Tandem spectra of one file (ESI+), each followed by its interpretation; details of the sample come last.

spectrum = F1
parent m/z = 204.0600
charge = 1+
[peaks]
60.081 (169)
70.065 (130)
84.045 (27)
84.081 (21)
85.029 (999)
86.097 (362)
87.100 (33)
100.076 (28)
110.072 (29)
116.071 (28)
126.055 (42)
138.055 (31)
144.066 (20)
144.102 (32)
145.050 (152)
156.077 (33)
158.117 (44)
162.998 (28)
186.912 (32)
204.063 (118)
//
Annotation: No confident formula. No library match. RT 31 s.

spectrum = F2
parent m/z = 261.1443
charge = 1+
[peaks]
67.055 (47) = C5H7+
68.050 (67) = C4H6N+
70.065 (237) = C4H8N+
71.049 (36)
84.081 (237) = C5H10N+
85.029 (41) = C4H5O2+
85.065 (32)
85.076 (63) = C4H9N2+
86.060 (207) = C4H8NO+
86.097 (999) = C5H12N+
95.049 (101) = C6H7O+
110.071 (38)
113.060 (434) = C6H9O2+ from *C(=O)C=C(C)CCO
114.055 (381) = C5H8NO2+
116.071 (231) = C5H10NO2+ from *CCCC(N)C(=O)O
129.102 (58) = C6H13N2O+
130.050 (42) = C5H8NO3+
131.082 (809) = C5H11N2O2+
132.066 (78) = C5H10NO3+
148.060 (179) = C5H10NO4+
149.092 (171) = C5H13N2O3+ from *N(O)CCCC(N)C(=O)O
261.145 (87) = precursor
//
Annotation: [M+H]+ of C11H20N2O5, probably CC(=CC(=O)N(O)CCCC(N)C(=O)O)CCO. Likely class: Carboxylic acids and derivatives. RT 32 s.
Possible structures for C11H20N2O5 [M+H]+ (probability): CC(=CC(=O)N(O)CCCC(N)C(=O)O)CCO, p=0.76 | something else, p=0.24

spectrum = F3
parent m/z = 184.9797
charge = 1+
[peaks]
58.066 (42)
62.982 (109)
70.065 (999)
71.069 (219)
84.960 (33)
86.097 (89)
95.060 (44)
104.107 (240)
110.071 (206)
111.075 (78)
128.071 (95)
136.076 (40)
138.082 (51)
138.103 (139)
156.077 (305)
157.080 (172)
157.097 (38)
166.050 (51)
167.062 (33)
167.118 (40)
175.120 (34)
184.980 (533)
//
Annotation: Likely inorganic or metal-containing ion. A better scan would help confirm this. RT 32 s.

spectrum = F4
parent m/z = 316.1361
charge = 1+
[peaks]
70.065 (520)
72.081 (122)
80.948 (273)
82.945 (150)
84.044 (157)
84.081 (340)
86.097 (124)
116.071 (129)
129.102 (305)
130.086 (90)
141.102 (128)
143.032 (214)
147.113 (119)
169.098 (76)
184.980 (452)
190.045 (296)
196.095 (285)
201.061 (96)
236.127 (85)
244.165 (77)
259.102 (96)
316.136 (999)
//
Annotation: Low-mass fragments fit 147.113 C6H15N2O2+, 141.102 C7H13N2O+, 130.086 C6H12NO2+, 129.102 C6H13N2O+, 116.071 C5H10NO2+, 86.097 C5H12N+, 84.081 C5H10N+, 84.044 C4H6NO+, 72.081 C4H10N+, 70.065 C4H8N+. Commonly read as 86.097 (leucine or isoleucine immonium), 84.081 (lysine or pipecolate immonium), 84.044 (glutamate or glutamine fragment), though other structures fit. No confident formula. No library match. RT 33 s.

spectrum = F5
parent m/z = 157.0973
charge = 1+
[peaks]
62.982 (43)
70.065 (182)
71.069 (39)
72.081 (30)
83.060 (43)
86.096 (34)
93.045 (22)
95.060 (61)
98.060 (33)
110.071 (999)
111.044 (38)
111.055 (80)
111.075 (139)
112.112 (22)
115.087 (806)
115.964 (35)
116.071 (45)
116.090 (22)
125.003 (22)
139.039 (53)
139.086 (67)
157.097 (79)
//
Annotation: Likely formula C7H12N2O2 ([M+H]+, ion C7H13N2O2+). RT 37 s.

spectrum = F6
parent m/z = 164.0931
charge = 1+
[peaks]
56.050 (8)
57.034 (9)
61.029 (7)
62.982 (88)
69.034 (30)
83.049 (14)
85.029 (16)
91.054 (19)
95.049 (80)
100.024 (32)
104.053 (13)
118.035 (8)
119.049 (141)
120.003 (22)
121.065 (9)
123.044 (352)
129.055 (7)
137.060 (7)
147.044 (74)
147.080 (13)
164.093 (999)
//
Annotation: Best ion formula, uncertain: C7H10N5+. RT 38 s.

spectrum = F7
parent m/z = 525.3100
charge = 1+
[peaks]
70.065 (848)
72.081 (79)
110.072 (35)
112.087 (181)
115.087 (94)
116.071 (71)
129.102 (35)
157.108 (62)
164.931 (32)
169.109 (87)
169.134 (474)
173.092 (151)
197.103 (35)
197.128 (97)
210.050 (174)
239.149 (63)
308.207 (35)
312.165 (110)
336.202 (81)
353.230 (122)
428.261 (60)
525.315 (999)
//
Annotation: Low-mass fragments fit 173.092 C7H13N2O3+, 169.134 C9H17N2O+, 157.108 C6H13N4O+, 116.071 C5H10NO2+, 115.087 C5H11N2O+, 112.087 C5H10N3+, 72.081 C4H10N+, 70.065 C4H8N+. Commonly read as 70.065 (proline immonium), though other structures fit. No confident formula. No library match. RT 41 s.

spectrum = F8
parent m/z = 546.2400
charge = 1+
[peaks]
70.065 (999) = C4H8N+
71.069 (25)
72.081 (44) = C4H10N+
129.102 (20)
148.061 (53) = C5H10NO4+
157.097 (198) = C7H13N2O2+
167.082 (30)
185.092 (297) = C8H13N2O3+
187.108 (139) = C8H15N2O3+
215.103 (27)
217.082 (31)
235.093 (230) = C8H15N2O6+
314.134 (51) = C13H20N3O6+
332.145 (633) = C13H22N3O7+
333.148 (69)
//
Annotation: Likely formula C22H35N5O11 ([M+H]+, ion C22H36N5O11+). Likely class: Polypeptides. A better scan would help confirm this. RT 42 s.
Possible structures for C22H35N5O11 [M+H]+ (probability): CC(C)C(NC(=O)C(N)CC(=O)O)C(=O)N1CCCC1C(=O)NC(CO)C(=O)NC(CCC(=O)O)C(=O)O (in silico), p=0.19 | something else, p=0.81

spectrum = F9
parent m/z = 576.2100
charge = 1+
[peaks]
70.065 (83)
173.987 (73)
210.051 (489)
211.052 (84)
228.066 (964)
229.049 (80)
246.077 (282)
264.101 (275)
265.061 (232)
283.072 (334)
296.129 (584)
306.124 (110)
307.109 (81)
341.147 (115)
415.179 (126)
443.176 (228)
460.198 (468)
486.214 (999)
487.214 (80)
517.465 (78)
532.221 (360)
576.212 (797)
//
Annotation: Neutral losses: CO2 to 532.221. Low-mass fragments fit 70.065 C4H8N+. No confident formula. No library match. RT 42 s.

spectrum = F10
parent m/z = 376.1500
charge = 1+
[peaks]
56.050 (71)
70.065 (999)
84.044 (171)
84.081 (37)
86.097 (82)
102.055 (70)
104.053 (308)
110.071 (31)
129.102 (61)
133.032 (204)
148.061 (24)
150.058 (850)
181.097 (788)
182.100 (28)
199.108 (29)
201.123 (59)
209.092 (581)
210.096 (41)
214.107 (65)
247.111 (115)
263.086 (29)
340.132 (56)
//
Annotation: Low-mass fragments fit 129.102 C6H13N2O+, 102.055 C4H8NO2+, 86.097 C5H12N+, 84.044 C4H6NO+, 70.065 C4H8N+, 56.050 C3H6N+. Commonly read as 84.044 (glutamate or glutamine fragment), 70.065 (proline immonium), though other structures fit. No confident formula. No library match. RT 45 s.

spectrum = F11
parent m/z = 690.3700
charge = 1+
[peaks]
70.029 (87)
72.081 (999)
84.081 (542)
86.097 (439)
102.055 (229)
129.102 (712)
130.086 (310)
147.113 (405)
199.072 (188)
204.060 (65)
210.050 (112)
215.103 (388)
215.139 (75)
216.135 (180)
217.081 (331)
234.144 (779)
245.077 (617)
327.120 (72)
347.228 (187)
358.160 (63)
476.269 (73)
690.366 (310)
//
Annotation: Low-mass fragments fit 147.113 C6H15N2O2+, 130.086 C6H12NO2+, 129.102 C6H13N2O+, 102.055 C4H8NO2+, 86.097 C5H12N+, 84.081 C5H10N+, 72.081 C4H10N+, 70.029 C3H4NO+. Commonly read as 86.097 (leucine or isoleucine immonium), 84.081 (lysine or pipecolate immonium), though other structures fit. No confident formula. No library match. RT 47 s.

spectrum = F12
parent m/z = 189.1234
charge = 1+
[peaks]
60.081 (232) = C3H10N+
69.070 (27)
72.081 (31)
75.056 (202) = C2H7N2O+
84.081 (493) = C5H10N+
86.097 (999) = C5H12N+
87.100 (23)
95.060 (659) = C5H7N2+ (C3H10O3 lost)
103.054 (52)
107.049 (57) = C7H7O+ (CH10N2O2 lost)
126.092 (30)
130.086 (465) = C6H12NO2+ (C2H5NO lost)
131.049 (37)
132.102 (465) = C6H14NO2+ (C2H3NO lost)
143.118 (623) = C7H15N2O+ (CH2O2 lost)
144.122 (20)
144.138 (49)
171.149 (55)
//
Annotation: [M+H]+ of C8H16N2O3; a weak lead is Gly-Ile, CCC(C)C(NC(=O)CN)C(=O)O or something close to it. Likely class: Carboxylic acids and derivatives. RT 47 s.
Possible structures for C8H16N2O3 [M+H]+ (probability): Gly-Ile, CCC(C)C(NC(=O)CN)C(=O)O, p=0.55 | Gly-Leu, CC(C)CC(NC(=O)CN)C(=O)O, p=0.06 | something else, p=0.39

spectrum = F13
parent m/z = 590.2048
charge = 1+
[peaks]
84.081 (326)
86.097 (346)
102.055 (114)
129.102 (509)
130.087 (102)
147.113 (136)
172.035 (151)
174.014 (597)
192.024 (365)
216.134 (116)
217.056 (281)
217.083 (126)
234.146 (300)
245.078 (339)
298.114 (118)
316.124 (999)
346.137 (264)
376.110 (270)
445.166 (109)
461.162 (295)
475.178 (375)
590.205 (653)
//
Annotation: Neutral losses: C5H7NO3 to 461.162. Low-mass fragments fit 147.113 C6H15N2O2+, 130.087 C6H12NO2+, 129.102 C6H13N2O+, 102.055 C4H8NO2+, 86.097 C5H12N+, 84.081 C5H10N+. Commonly read as 86.097 (leucine or isoleucine immonium), 84.081 (lysine or pipecolate immonium), though other structures fit. No confident formula. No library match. RT 52 s.

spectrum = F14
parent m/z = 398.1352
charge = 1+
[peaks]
70.065 (160) = C4H8N+
86.096 (107) = C5H12N+
110.071 (999) = C5H8N3+
111.075 (71)
138.065 (52)
143.118 (169) = C7H15N2O+
144.102 (812) = C7H14NO2+
145.106 (90)
156.077 (82) = C6H10N3O2+
172.040 (116)
195.113 (96) = C10H15N2O2+
209.104 (128) = C11H15NO3+•
227.114 (427)
228.117 (72)
249.084 (89) = C10H14N2NaO4+
254.161 (452)
255.164 (103)
267.095 (84) = C10H16N2NaO5+
269.093 (394) = C10H18N2NaO3S+
290.161 (138) = C13H24NO6+
308.171 (113)
398.136 (260) = precursor
//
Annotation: Best ion formula, uncertain: C15H25N3NaO6S+. A better scan would help confirm this. RT 56 s.

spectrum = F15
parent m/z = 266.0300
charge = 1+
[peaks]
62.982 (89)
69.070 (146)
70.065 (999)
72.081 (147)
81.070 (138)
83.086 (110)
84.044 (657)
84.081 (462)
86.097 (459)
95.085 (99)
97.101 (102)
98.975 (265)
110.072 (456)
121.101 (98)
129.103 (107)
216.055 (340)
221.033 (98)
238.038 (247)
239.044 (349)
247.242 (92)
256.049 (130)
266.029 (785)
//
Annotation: Formula candidates: C12H12NO2S2+ (54% of fragment height); C6H13NNaO7S+ (56% of fragment height). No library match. RT 57 s.

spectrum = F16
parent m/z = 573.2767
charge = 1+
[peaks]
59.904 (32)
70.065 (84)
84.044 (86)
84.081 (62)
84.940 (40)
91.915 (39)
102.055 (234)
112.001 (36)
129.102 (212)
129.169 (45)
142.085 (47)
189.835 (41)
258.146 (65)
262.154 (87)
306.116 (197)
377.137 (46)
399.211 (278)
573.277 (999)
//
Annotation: Low-mass fragments fit 129.102 C6H13N2O+, 102.055 C4H8NO2+, 84.081 C5H10N+, 84.044 C4H6NO+, 70.065 C4H8N+. Commonly read as 84.081 (lysine or pipecolate immonium), 84.044 (glutamate or glutamine fragment), 70.065 (proline immonium), though other structures fit. No confident formula. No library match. RT 59 s.

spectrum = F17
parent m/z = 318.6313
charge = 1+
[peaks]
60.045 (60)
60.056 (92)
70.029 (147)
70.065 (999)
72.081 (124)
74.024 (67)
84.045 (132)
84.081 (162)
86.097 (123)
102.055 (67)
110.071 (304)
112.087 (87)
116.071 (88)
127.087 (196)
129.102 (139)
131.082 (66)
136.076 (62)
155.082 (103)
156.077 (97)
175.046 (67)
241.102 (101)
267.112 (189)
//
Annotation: Low-mass fragments fit 116.071 C5H10NO2+, 112.087 C5H10N3+, 110.071 C5H8N3+, 102.055 C4H8NO2+, 86.097 C5H12N+, 84.081 C5H10N+, 84.045 C4H6NO+, 74.024 C2H4NO2+, 72.081 C4H10N+, 70.065 C4H8N+, 70.029 C3H4NO+, 60.045 C2H6NO+. Commonly read as 110.071 (histidine immonium), 84.081 (lysine or pipecolate immonium), 70.065 (proline immonium), though other structures fit. No confident formula. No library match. RT 60 s.

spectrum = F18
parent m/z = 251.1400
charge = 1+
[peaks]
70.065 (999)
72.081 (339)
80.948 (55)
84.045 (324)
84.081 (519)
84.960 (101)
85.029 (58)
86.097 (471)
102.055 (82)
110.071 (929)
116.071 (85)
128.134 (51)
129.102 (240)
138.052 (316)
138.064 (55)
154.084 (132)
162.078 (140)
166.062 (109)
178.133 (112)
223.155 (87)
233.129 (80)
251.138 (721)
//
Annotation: Low-mass fragments fit 129.102 C6H13N2O+, 116.071 C5H10NO2+, 102.055 C4H8NO2+, 86.097 C5H12N+, 85.029 C4H5O2+, 84.081 C5H10N+, 84.045 C4H6NO+, 72.081 C4H10N+, 70.065 C4H8N+. Commonly read as 86.097 (leucine or isoleucine immonium), 84.081 (lysine or pipecolate immonium), 84.045 (glutamate or glutamine fragment), though other structures fit. No confident formula. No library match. RT 61 s.

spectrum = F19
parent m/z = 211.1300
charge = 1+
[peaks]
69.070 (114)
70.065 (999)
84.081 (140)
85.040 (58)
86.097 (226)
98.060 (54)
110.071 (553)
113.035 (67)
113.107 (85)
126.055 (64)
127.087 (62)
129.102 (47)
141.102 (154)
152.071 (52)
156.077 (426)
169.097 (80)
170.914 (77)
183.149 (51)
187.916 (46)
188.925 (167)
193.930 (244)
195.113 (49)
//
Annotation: Low-mass fragments fit 169.097 C8H13N2O2+, 156.077 C6H10N3O2+, 152.071 C8H10NO2+, 141.102 C7H13N2O+, 110.071 C5H8N3+, 86.097 C5H12N+, 69.070 C5H9+. Commonly read as 110.071 (histidine immonium), 86.097 (leucine or isoleucine immonium), though other structures fit. No confident formula. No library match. RT 61 s.

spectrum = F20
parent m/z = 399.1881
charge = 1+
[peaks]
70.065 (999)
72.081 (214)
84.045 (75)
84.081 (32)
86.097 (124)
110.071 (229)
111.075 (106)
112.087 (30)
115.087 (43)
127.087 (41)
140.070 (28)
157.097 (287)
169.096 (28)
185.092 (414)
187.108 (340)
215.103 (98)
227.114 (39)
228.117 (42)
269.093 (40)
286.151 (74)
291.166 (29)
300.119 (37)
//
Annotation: Low-mass fragments fit 157.097 C7H13N2O2+, 110.071 C5H8N3+, 86.097 C5H12N+, 84.045 C4H6NO+, 72.081 C4H10N+, 70.065 C4H8N+. Commonly read as 110.071 (histidine immonium), 70.065 (proline immonium), though other structures fit. No confident formula. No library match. RT 67 s.

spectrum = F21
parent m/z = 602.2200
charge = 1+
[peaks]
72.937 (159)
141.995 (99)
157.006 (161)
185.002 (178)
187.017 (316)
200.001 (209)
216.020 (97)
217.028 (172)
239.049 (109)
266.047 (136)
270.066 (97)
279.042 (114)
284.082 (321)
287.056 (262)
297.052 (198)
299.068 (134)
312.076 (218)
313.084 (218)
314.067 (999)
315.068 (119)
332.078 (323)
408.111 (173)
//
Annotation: No confident formula. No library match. RT 71 s.

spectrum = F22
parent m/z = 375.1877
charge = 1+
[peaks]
70.065 (999) = C4H8N+
84.044 (702) = C4H6NO+
84.081 (223) = C5H10N+
86.096 (772) = C5H12N+
87.055 (477) = C3H7N2O+
102.055 (862) = C4H8NO2+
104.053 (286)
129.102 (316) = C6H13N2O+
132.102 (319) = C6H14NO2+
150.058 (748)
171.077 (193) = C7H11N2O3+
181.061 (352) = C8H9N2O3+
181.097 (658) = C9H13N2O2+
185.056 (236) = C7H9N2O4+
199.071 (403) = C8H11N2O4+
209.056 (206)
209.092 (573) = C10H13N2O3+
216.098 (824) = C8H14N3O4+
226.082 (591) = C9H12N3O4+
243.133 (176) = C11H19N2O4+
244.093 (693) = C9H14N3O5+
294.144 (338) = C14H20N3O4+ (CH7NO3 lost)
//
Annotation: [M+H]+ of C15H26N4O7; a weak lead is Asn-Glu-Ile, CCC(C)C(NC(=O)C(CCC(=O)O)NC(=O)C(N)CC(N)=O)C(=O)O or something close to it. RT 72 s.
Possible structures for C15H26N4O7 [M+H]+ (probability): Asn-Glu-Ile, CCC(C)C(NC(=O)C(CCC(=O)O)NC(=O)C(N)CC(N)=O)C(=O)O, p=0.34 | Asn-Glu-Leu, CC(C)CC(NC(=O)C(CCC(=O)O)NC(=O)C(N)CC(N)=O)C(=O)O, p=0.03 | something else, p=0.63

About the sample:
Organism: Escherichia coli
MS platform: Q Exactive
Preparation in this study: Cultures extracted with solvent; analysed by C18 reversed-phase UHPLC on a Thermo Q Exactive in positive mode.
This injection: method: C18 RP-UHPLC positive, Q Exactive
Study: cheese cultures - Jan 2018
